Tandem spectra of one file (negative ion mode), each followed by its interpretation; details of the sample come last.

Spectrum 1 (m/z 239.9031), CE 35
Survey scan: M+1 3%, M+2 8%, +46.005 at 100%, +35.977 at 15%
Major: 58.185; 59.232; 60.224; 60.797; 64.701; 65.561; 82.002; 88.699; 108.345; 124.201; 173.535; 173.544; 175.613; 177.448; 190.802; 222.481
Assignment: Likely inorganic or metal-containing ion. This scan alone may not settle the call. Confidence 0.78. Elutes at 5.6 min.

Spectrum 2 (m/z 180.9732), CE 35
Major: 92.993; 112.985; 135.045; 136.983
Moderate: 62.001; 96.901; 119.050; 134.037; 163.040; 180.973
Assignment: Neutral losses: CO2 to 136.983. [M-H+HCOONa]- of C2HF3O2, probably Trifluoroacetic acid, O=C(O)C(F)(F)F. This ion alone may not settle the call. Confidence 0.71. The spectrum may be mixed. Elutes at 5.7 min.

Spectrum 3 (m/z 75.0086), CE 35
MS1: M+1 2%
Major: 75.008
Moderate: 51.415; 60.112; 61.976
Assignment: Composition C2H3O3-; not identified further. This scan alone may not settle the call. Elutes at 5.5 min.

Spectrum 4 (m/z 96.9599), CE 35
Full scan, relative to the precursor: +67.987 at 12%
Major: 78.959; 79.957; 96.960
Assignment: Likely inorganic or metal-containing ion. Confidence 0.65. Elutes at 5.6 min.

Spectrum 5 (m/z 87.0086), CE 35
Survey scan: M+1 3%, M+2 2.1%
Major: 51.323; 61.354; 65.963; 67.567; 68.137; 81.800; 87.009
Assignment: Composition C3H3O3-; not identified further. Possibly formed in the source. Some main peaks are unassigned, so the spectrum may be mixed. Elutes at 5.7 min.

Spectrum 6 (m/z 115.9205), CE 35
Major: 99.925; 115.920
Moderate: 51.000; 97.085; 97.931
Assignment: Likely inorganic or metal-containing ion. Confidence 0.65. Elutes at 5.6 min.

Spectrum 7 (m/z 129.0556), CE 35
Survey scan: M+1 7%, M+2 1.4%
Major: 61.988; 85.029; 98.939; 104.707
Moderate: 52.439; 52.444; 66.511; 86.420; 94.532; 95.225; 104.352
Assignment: Composition C6H9O3-; not identified further. This scan alone may not settle the call. Some main peaks are unassigned, so the spectrum may be mixed. Elutes at 5.7 min.

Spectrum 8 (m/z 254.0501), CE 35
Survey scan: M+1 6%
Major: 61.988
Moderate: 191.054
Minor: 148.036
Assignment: Composition C10H9N2O6-; not identified further. The selected precursor is its M+1 isotope peak. Confidence 0.97. Elutes at 5.8 min.

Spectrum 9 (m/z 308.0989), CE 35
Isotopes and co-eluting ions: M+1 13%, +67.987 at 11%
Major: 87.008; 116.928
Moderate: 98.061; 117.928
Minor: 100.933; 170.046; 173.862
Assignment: Composition C11H18NO9-; not identified further. This scan alone may not settle the call. Some main peaks are unassigned, so the spectrum may be mixed. Elutes at 5.8 min.

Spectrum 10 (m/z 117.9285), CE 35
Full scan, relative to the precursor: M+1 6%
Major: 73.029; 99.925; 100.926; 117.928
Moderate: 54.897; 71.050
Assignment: Likely inorganic or metal-containing ion. Confidence 0.80. Elutes at 5.6 min.

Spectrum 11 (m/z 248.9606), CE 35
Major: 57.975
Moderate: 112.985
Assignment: Likely inorganic or metal-containing ion. Confidence 0.80. The spectrum may be mixed. Elutes at 5.7 min.

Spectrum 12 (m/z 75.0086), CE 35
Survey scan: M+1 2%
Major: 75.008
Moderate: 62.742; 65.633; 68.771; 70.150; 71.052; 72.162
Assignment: Composition C2H3O3-; not identified further. This scan alone may not settle the call. Elutes at 5.7 min.

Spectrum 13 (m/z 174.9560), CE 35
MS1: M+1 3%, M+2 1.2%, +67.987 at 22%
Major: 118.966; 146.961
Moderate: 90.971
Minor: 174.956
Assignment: Reads as calcium adduct ion (CaC3H3O6-). Confidence 0.89. Elutes at 5.8 min.

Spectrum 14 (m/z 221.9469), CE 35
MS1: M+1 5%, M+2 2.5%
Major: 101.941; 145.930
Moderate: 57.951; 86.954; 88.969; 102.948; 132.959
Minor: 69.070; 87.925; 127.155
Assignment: Likely inorganic or metal-containing ion. Confidence 0.80. Elutes at 5.6 min.

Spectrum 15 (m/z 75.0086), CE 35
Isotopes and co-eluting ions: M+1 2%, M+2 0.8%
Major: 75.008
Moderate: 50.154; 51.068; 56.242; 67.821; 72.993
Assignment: Composition C2H3O3-; not identified further. This scan alone may not settle the call. Elutes at 5.6 min.

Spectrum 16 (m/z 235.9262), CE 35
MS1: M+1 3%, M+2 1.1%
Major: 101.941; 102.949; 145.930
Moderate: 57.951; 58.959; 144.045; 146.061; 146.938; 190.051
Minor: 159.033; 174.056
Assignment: Likely inorganic or metal-containing ion. Confidence 0.80. Elutes at 5.8 min.

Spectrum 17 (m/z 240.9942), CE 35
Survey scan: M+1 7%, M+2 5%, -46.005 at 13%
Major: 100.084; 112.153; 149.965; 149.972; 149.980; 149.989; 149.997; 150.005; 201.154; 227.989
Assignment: Best ion formula, uncertain: C6H10O6PS-. This scan alone may not settle the call. Some main peaks are unassigned, so the spectrum may be mixed. Elutes at 5.6 min.

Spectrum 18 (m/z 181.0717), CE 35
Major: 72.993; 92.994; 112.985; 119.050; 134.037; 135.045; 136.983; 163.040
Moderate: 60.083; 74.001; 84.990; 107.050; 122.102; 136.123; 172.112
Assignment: Best ion formula, uncertain: C6H13O6-. Some main peaks are unassigned, so the spectrum may be mixed. The spectrum may be mixed. Elutes at 5.6 min.

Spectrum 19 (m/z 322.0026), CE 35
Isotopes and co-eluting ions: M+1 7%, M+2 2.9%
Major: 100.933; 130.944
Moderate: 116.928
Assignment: Likely inorganic or metal-containing ion. Confidence 0.80. Elutes at 5.8 min.

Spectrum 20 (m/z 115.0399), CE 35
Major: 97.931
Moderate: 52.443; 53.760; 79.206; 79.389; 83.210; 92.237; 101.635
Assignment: Composition C5H7O3-; not identified further. This scan alone may not settle the call. Some main peaks are unassigned, so the spectrum may be mixed. The spectrum may be mixed. Elutes at 5.8 min.

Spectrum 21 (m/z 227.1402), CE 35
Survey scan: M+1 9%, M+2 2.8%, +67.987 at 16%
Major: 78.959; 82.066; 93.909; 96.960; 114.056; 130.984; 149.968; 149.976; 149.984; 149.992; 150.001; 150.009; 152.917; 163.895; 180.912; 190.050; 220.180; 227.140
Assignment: Composition C11H19N2O3-; not identified further. This scan alone may not settle the call. Some main peaks are unassigned, so the spectrum may be mixed. Elutes at 5.6 min.

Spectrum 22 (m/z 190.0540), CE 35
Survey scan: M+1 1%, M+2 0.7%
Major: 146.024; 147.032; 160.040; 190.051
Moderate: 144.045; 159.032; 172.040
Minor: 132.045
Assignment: Reads as calcium adduct ion (CaC7H10N4-). Confidence 0.51. Elutes at 5.7 min.

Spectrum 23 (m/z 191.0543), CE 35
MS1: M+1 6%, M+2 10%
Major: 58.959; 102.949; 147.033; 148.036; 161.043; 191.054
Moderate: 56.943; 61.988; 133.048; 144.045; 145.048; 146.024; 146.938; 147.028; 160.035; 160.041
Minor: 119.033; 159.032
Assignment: Neutral losses: CH2O to 161.043. Composition C10H8NO3-; not identified further. The selected precursor is its M+1 isotope peak. Elutes at 5.8 min.

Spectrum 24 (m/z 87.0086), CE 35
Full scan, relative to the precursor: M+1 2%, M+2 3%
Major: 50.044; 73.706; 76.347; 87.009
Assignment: Composition C3H3O3-; not identified further. Possibly formed in the source. Elutes at 5.6 min.

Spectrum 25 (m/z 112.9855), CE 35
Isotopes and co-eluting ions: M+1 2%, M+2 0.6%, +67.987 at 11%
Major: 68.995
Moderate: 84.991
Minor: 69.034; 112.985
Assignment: Neutral losses: CO2 to 68.995. Peaks explained: 84.991 CF3O-, 68.995 CF3-. [M-H]- of C2HF3O2, probably Trifluoroacetic acid, O=C(O)C(F)(F)F. Class: Carboxylic acids and derivatives. Confidence 0.81. Elutes at 5.7 min.
Chance of each structure for C2HF3O2 [M-H]-: Trifluoroacetic acid, O=C(O)C(F)(F)F: 81% | not listed: 19%

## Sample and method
Organism: Homo sapiens
Instrument: Thermo Fusion Tribrid Orbitrap
Preparation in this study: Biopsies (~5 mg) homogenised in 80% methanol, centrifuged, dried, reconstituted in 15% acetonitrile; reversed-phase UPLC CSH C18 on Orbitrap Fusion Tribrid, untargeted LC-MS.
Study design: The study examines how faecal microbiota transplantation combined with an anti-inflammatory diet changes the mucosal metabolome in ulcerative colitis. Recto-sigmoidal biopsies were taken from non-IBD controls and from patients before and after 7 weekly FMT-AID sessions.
Material: colon biopsy
Clinical group: non-IBD control
Treatment: none (non-IBD control)
This injection: sample source: Biopsy
Dataset: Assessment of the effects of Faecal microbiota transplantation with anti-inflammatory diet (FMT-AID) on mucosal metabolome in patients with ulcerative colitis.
